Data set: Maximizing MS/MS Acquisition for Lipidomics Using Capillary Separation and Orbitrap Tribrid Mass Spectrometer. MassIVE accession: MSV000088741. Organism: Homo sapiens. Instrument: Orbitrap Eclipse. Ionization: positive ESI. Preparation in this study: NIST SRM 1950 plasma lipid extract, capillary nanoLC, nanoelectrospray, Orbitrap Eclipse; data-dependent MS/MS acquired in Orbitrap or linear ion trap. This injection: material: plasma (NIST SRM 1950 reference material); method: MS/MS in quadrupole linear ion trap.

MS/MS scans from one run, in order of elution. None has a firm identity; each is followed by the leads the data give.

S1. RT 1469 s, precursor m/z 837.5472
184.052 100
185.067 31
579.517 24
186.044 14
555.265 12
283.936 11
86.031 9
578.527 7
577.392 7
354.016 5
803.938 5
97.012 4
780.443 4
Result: Tentative composition C43H82O13P+. Class: Glycerophospholipids. This scan alone may not settle the call. (p = 0.73).
Peaks:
  577.392 C30H57O10+
  186.044 C8H11O3P+•
  184.052 C12H8O2+•
  97.012 CH5O5+

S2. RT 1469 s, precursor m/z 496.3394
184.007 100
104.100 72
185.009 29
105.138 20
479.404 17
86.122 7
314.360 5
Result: Tentative composition C24H51NO7P+. This scan alone may not settle the call.

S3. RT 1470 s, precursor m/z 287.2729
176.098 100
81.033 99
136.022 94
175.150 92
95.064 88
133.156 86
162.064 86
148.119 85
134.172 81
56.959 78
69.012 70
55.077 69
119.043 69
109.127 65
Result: Composition C21H35+; not identified further. This scan alone may not settle the call. Some main peaks are unassigned, so the spectrum may be mixed.

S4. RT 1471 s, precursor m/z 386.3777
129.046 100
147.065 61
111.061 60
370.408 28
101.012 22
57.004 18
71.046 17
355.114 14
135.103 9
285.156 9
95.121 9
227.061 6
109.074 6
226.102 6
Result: Composition C27H48N+; not identified further. This scan alone may not settle the call. Some main peaks are unassigned, so the spectrum may be mixed.

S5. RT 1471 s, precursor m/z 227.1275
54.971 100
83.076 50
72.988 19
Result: Composition C12H19O4+; not identified further. This scan alone may not settle the call. Some main peaks are unassigned, so the spectrum may be mixed.

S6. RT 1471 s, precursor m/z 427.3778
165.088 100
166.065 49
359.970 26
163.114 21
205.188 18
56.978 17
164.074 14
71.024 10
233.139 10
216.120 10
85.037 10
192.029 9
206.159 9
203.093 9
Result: Composition C26H51O4+; not identified further. This scan alone may not settle the call. Some main peaks are unassigned, so the spectrum may be mixed.

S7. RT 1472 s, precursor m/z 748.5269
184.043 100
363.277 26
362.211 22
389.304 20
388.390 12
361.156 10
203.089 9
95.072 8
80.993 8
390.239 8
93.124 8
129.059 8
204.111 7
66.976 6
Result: Composition C43H75NO7P+; not identified further. This scan alone may not settle the call. (p = 0.98).
Peaks:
  390.239 C19H37NO5P+
  389.304 C25H41O3+
  363.277 C22H37NO3+•
  362.211 C24H28NO2+
  361.156 C20H26O4P+

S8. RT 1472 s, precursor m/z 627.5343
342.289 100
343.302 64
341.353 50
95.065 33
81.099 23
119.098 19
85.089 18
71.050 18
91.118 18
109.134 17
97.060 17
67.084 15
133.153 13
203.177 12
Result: Composition C41H71O4+; not identified further. This scan alone may not settle the call. Some main peaks are unassigned, so the spectrum may be mixed.

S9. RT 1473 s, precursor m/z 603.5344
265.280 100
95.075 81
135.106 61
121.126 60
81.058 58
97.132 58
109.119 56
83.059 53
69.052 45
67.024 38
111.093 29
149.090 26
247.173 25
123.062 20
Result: Composition C39H71O4+; not identified further. This scan alone may not settle the call. Some main peaks are unassigned, so the spectrum may be mixed.

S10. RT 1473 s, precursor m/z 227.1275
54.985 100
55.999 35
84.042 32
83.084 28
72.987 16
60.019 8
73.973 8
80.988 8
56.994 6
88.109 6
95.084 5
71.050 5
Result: Composition C12H19O4+; not identified further. This scan alone may not settle the call. Some main peaks are unassigned, so the spectrum may be mixed.

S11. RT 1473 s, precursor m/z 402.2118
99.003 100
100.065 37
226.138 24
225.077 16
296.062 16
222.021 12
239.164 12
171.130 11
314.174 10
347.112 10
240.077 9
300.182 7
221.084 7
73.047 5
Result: Reads as siloxane background ion. This scan alone may not settle the call. (p = 0.93)

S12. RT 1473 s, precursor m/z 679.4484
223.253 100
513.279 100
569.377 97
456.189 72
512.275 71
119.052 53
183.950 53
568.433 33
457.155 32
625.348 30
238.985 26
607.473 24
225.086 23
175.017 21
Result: Tentative composition C42H64O5P+. This scan alone may not settle the call. Some main peaks are unassigned, so the spectrum may be mixed.

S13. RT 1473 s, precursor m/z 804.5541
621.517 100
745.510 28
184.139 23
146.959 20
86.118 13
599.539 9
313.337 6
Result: Tentative composition C44H80NNaO8P+. This scan alone may not settle the call.

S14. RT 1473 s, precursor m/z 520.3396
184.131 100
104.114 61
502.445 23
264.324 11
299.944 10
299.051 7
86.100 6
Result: Composition C26H51NO7P+; not identified further. This scan alone may not settle the call. Some main peaks are unassigned, so the spectrum may be mixed.

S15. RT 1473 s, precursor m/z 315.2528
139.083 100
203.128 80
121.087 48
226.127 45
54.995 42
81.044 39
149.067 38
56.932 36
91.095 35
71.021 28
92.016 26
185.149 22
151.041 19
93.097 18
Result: Tentative composition C18H35O4+. Some main peaks are unassigned, so the spectrum may be mixed.

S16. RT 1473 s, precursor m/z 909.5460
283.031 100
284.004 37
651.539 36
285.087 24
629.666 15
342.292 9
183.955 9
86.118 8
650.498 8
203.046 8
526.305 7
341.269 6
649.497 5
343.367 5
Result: Tentative composition C47H83NaO13P+. This scan alone may not settle the call.

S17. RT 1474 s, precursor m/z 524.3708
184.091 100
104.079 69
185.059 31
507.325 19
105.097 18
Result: Tentative composition C26H55NO7P+. This scan alone may not settle the call. Some main peaks are unassigned, so the spectrum may be mixed.

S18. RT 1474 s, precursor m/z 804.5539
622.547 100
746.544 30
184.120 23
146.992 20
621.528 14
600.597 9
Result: Tentative composition C44H80NNaO8P+. This scan alone may not settle the call. (p = 0.80)

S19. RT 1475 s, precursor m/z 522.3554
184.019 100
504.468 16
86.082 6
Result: Composition C26H53NO7P+; not identified further. This scan alone may not settle the call. Some main peaks are unassigned, so the spectrum may be mixed.

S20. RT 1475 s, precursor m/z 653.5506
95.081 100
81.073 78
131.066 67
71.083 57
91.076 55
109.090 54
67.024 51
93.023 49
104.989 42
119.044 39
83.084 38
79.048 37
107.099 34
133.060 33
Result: Tentative composition C43H73O4+. This scan alone may not settle the call.

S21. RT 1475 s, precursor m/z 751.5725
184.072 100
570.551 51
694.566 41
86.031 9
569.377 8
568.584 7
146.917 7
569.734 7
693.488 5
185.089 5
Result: Tentative composition C41H81N2NaO6P+. Class: Sphingolipids. Another ion of the same compound would help confirm this. (p = 0.87).
Peaks:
  185.089 C6H14N2NaO3+

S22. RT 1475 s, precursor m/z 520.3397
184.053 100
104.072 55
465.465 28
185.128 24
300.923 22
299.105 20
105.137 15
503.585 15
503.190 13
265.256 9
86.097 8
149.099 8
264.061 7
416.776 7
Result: Composition C26H51NO7P+; not identified further. This scan alone may not settle the call.

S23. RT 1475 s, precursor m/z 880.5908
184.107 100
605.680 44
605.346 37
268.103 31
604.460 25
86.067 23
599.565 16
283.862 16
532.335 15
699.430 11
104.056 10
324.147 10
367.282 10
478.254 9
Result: Tentative composition C45H87NO13P+.

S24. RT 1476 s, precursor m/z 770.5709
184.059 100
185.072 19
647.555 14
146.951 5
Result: C43H81NO8P+; most likely C43H80NO8P as [M+H]+. No structure assigned. This scan alone may not settle the call. (p = 0.77).
Peaks:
  184.059 C8H10NO4+

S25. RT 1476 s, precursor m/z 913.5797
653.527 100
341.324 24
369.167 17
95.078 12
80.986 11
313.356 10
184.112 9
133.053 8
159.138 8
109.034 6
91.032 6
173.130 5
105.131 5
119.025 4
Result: Tentative composition C49H86O13P+. Another ion of the same compound would help confirm this. (p = 0.67).
Peaks:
  369.167 C15H30O8P+
  159.138 C9H19O2+

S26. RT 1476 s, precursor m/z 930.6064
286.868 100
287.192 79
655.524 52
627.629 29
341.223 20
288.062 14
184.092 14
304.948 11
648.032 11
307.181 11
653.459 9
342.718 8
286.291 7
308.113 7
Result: Tentative composition C49H89NO13P+. (p = 0.58).
Peaks:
  655.524 C35H76O8P+
  653.459 C37H65O9+
  341.223 C19H34O3P+
  308.113 C15H18NO6+
  288.062 C11H15NO6P+

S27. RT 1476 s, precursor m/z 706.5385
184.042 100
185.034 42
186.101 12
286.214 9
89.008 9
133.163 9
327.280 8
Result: Tentative composition C38H77NO8P+. This scan alone may not settle the call.

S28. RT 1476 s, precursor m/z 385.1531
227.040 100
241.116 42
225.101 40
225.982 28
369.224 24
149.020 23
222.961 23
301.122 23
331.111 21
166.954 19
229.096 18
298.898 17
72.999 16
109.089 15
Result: Formula: undetermined. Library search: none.

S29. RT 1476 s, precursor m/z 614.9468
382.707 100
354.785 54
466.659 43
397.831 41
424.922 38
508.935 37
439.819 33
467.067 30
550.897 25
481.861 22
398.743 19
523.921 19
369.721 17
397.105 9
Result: Reads as inorganic or metal-containing ion. (p = 0.65)
